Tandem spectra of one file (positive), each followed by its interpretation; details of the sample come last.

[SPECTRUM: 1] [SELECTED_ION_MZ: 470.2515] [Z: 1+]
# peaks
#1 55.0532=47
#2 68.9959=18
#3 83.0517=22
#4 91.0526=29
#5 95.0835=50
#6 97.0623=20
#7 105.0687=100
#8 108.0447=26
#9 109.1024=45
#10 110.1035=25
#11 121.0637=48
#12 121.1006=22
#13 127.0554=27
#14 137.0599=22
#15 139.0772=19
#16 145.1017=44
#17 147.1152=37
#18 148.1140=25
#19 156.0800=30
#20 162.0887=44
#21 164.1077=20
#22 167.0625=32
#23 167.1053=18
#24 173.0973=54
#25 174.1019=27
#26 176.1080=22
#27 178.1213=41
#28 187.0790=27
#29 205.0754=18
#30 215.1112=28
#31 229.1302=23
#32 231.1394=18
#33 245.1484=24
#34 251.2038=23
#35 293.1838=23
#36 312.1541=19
Small ions: 145.1017 C11H13+, 109.1024 C8H13+, 55.0532 C4H7+. Eluted at 2.9 min.

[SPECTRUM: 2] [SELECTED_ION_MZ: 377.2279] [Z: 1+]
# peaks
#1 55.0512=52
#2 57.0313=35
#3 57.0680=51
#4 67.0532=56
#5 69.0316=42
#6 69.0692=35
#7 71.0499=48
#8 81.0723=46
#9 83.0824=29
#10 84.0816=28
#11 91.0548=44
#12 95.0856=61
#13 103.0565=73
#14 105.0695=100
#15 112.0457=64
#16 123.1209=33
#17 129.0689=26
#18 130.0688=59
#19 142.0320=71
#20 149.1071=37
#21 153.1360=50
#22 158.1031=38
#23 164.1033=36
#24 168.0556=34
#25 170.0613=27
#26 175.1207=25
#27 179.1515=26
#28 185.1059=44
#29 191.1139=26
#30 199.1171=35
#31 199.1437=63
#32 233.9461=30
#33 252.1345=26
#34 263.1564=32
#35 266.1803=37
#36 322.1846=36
Small ions: 95.0856 C7H11+, 91.0548 C7H7+, 84.0816 C5H10N+, 69.0692 C5H9+. Eluted at 2.4 min.

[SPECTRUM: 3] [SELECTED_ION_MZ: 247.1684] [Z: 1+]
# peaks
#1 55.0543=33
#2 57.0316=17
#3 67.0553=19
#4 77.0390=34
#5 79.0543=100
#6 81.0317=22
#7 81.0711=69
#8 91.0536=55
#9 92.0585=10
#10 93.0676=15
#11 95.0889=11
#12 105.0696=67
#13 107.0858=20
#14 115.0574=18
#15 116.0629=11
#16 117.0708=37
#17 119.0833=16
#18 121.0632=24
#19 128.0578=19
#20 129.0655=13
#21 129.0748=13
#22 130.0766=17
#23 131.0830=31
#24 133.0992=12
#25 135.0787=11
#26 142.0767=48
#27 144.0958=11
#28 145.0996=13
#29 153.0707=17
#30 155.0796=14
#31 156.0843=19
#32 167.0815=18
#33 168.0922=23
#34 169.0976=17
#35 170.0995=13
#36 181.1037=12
C16H23O2+; most likely C16H22O2 as [M+H]+. No structure assigned. Eluted at 2.5 min.
Peak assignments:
  145.0996 = C11H13+ (loss of C5H10O2)
  121.0632 = C8H9O+ (loss of C8H14O)
  117.0708 = C9H9+ (loss of C7H14O2)
  107.0858 = C8H11+ (loss of C8H12O2)
  105.0696 = C8H9+ (loss of C8H14O2)
  91.0536 = C7H7+ (loss of C9H16O2)
  81.0711 = C6H9+ (loss of C10H14O2)
  79.0543 = C6H7+ (loss of C10H16O2)
  77.0390 = C6H5+ (loss of C10H18O2)
  67.0553 = C5H7+ (loss of C11H16O2)
  55.0543 = C4H7+ (loss of C12H16O2)
Structure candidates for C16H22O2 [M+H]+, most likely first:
  1-[4-(1-hydroxycyclohexyl)buta-1,3-diynyl]cyclohexan-1-ol, OC1(C#CC#CC2(O)CCCCC2)CCCCC1 0.26
  none of these 0.74

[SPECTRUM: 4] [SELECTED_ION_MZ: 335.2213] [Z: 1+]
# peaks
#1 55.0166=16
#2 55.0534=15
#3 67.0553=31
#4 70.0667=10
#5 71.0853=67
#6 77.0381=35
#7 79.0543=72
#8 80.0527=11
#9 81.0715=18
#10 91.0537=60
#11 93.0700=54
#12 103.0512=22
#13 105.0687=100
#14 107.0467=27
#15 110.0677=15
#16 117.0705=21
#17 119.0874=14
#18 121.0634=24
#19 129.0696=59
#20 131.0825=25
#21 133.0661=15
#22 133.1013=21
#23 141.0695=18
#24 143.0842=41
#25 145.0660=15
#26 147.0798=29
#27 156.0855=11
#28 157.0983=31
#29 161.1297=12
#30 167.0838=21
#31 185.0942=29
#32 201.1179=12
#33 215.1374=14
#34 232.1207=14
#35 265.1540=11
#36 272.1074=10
Small ions: 133.1013 C10H13+, 129.0696 C10H9+, 117.0705 C9H9+, 93.0700 C7H9+, 79.0543 C6H7+, 71.0853 C5H11+, 67.0553 C5H7+, 55.0534 C4H7+, 55.0166 C3H3O+. Eluted at 2.6 min.

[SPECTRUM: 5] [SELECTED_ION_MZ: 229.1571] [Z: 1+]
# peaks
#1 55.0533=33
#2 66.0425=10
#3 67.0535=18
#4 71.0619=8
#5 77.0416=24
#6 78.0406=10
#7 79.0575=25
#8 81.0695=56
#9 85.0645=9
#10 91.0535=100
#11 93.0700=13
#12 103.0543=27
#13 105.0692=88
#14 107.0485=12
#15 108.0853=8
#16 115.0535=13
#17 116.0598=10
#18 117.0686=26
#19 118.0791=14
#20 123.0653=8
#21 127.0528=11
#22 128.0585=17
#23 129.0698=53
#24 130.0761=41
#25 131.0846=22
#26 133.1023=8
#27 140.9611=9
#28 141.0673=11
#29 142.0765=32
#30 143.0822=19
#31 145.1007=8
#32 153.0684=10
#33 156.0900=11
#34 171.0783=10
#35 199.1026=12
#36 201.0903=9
Best ion formula, uncertain: C16H21O+. Eluted at 2.5 min.
Peak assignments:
  145.1007 = C11H13+ (loss of C5H8O)
  133.1023 = C10H13+ (loss of C6H8O)
  131.0846 = C10H11+ (loss of C6H10O)
  129.0698 = C10H9+ (loss of C6H12O)
  127.0528 = C10H7+ (loss of C6H14O)
  117.0686 = C9H9+ (loss of C7H12O)
  115.0535 = C9H7+ (loss of C7H14O)
  107.0485 = C7H7O+ (loss of C9H14)
  105.0692 = C8H9+ (loss of C8H12O)
  103.0543 = C8H7+ (loss of C8H14O)
  93.0700 = C7H9+ (loss of C9H12O)
  91.0535 = C7H7+ (loss of C9H14O)
  85.0645 = C5H9O+ (loss of C11H12)
  81.0695 = C6H9+ (loss of C10H12O)
  67.0535 = C5H7+ (loss of C11H14O)
  55.0533 = C4H7+ (loss of C12H14O)

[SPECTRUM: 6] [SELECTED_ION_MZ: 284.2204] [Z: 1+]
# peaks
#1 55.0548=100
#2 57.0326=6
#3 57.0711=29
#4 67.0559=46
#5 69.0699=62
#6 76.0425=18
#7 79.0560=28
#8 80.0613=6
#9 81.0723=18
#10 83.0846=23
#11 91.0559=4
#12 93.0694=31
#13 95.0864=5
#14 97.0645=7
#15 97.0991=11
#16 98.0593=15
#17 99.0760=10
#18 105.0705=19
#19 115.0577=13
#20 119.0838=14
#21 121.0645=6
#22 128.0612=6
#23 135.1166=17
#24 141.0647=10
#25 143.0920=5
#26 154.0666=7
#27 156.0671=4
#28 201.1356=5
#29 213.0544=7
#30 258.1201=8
C16H30NO3+; most likely C16H29NO3 as [M+H]+. No structure assigned. Eluted at 2.4 min.
Peak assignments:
  135.1166 = C10H15+ (loss of C6H15NO3)
  121.0645 = C8H9O+ (loss of C8H21NO2)
  105.0705 = C8H9+ (loss of C8H21NO3)
  98.0593 = C5H8NO+ (loss of C11H22O2)
  97.0645 = C6H9O+ (loss of C10H21NO2)
  95.0864 = C7H11+ (loss of C9H19NO3)
  93.0694 = C7H9+ (loss of C9H21NO3)
  83.0846 = C6H11+
  69.0699 = C5H9+
  57.0711 = C4H9+
  57.0326 = C3H5O+
  55.0548 = C4H7+

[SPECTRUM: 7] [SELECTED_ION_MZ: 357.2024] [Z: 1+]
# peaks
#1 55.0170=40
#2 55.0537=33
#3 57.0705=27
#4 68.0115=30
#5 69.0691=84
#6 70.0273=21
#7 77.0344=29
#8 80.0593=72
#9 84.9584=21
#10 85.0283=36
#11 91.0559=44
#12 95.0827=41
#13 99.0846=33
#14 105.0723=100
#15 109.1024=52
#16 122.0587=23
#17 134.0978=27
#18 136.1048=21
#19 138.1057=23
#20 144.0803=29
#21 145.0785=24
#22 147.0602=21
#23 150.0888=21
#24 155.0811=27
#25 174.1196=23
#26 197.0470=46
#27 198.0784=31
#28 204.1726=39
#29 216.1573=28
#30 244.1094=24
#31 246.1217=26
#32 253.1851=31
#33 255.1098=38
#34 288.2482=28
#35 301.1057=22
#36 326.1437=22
Best ion formula, uncertain: C20H30NaO4+. Much of the strong signal is not assigned to this ion. Eluted at 2.6 min.

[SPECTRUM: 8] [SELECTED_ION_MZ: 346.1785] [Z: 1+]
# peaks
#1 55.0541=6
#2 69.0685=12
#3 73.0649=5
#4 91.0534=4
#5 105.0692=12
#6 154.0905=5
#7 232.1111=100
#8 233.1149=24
Small ions: 69.0685 C5H9+, 55.0541 C4H7+. Tentative formulas, best first: C15H28N3O4S+ 0.14. Eluted at 2.4 min.

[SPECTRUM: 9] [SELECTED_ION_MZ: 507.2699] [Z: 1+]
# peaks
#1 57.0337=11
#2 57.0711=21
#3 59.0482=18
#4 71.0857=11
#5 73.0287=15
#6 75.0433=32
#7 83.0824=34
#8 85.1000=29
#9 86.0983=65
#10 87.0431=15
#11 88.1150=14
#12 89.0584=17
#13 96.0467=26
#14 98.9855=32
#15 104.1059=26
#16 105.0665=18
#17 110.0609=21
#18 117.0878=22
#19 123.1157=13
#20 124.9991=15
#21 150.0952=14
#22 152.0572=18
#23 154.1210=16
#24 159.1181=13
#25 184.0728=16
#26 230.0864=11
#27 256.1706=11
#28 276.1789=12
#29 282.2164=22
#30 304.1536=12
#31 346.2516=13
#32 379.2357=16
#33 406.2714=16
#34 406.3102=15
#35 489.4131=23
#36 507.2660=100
Small ions: 110.0609 C6H8NO+, 104.1059 C5H14NO+, 89.0584 C4H9O2+, 87.0431 C4H7O2+, 85.1000 C6H13+, 75.0433 C3H7O2+, 73.0287 C3H5O2+, 71.0857 C5H11+, 59.0482 C3H7O+, 57.0711 C4H9+, 57.0337 C3H5O+. Eluted at 3.7 min.

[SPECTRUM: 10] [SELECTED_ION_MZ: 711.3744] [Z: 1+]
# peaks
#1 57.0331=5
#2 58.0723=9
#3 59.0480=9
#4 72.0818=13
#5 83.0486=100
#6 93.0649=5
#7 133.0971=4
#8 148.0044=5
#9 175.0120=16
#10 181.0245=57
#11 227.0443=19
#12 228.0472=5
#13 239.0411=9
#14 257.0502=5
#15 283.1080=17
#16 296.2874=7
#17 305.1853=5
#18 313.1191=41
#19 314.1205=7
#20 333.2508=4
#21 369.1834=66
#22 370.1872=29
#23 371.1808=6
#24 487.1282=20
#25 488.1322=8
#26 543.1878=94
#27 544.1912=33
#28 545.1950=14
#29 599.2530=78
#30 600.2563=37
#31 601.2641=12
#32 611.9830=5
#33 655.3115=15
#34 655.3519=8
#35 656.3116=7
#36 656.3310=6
Precursor loses C4H8 to 655.3115. Small ions: 72.0818 C4H10N+, 59.0480 C3H7O+, 57.0331 C3H5O+. Eluted at 4.4 min.

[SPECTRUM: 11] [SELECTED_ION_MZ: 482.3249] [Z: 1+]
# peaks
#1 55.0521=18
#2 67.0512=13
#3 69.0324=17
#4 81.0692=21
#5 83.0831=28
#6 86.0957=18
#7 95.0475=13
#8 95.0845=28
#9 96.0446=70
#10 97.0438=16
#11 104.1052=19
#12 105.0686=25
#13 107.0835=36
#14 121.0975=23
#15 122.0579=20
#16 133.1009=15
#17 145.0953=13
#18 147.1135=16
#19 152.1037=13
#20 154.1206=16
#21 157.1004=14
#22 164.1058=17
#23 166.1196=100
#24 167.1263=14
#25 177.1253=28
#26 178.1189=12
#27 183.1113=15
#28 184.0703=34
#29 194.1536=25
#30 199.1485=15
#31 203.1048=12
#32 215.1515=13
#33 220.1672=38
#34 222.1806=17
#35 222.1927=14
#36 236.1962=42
Small ions: 133.1009 C10H13+, 86.0957 C5H12N+. Eluted at 4.0 min.

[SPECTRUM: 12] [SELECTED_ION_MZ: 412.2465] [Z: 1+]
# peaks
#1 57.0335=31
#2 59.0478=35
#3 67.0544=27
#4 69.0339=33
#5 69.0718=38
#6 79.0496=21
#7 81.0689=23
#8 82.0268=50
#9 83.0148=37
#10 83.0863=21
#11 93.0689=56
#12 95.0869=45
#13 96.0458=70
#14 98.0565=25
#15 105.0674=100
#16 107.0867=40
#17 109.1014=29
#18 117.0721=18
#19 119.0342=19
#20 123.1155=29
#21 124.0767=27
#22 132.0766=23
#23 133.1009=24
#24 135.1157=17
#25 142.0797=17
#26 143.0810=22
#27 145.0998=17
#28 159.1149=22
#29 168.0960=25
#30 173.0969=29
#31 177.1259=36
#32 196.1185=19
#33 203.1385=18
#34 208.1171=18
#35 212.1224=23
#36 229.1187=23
Small ions: 124.0767 C7H10NO+, 109.1014 C8H13+, 107.0867 C8H11+, 96.0458 C5H6NO+, 95.0869 C7H11+, 83.0863 C6H11+, 67.0544 C5H7+, 59.0478 C3H7O+, 57.0335 C3H5O+. Eluted at 3.0 min.

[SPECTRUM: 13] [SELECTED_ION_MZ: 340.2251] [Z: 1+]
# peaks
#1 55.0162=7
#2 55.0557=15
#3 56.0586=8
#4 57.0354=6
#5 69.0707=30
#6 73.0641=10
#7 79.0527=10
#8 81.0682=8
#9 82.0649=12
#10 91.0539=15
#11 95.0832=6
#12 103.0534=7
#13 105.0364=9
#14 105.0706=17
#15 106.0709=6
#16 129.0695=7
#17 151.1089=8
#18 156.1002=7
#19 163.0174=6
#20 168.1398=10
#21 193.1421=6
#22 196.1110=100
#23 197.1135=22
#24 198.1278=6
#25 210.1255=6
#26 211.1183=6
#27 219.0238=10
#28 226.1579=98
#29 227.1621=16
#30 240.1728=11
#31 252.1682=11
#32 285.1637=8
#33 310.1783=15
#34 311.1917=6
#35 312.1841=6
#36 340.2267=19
Small ions: 105.0706 C8H9+, 82.0649 C5H8N+, 69.0707 C5H9+. Eluted at 2.6 min.

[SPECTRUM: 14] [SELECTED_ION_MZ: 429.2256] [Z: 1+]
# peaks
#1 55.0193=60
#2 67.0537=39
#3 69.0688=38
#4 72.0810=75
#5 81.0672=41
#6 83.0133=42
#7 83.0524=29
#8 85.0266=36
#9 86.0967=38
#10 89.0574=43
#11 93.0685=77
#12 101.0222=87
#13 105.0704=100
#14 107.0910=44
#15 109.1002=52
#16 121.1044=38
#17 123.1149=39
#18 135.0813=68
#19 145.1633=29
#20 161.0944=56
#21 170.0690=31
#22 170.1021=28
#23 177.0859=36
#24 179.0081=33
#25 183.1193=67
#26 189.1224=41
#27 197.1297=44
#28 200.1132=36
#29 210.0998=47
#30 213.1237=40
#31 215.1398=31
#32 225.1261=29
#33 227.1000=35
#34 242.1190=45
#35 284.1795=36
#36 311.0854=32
Small ions: 170.1021 C6H12N5O+, 135.0813 C9H11O+, 105.0704 C8H9+, 86.0967 C5H12N+, 83.0133 C4H3O2+, 72.0810 C4H10N+, 69.0688 C5H9+. Eluted at 2.9 min.

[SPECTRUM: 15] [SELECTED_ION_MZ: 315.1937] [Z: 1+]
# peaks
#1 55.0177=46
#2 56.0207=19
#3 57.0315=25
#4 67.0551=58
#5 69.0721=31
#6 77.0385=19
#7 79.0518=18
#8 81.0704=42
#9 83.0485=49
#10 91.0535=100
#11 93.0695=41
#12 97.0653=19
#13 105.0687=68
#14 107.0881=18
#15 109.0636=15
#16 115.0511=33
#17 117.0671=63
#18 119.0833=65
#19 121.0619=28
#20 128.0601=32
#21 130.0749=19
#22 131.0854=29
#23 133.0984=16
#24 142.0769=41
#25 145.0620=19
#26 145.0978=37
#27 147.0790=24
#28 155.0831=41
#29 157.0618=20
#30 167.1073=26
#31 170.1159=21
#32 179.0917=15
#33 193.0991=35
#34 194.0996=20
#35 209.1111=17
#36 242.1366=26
C20H27O3+; most likely C20H26O3 as [M+H]+. No structure assigned. Much of the strong signal is not assigned to this ion. Eluted at 2.5 min.

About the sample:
Source given for the study: Marine sponges, algae and tunicates
Preparation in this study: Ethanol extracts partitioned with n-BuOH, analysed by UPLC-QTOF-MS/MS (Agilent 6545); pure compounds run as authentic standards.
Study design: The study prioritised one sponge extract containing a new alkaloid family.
Method: UPLC-QTOF MS/MS, Agilent 6545
Material: marine sponge n-BuOH extract
Extract: n-BuOH partition of EtOH extract
Project: Marine Specimens Lab
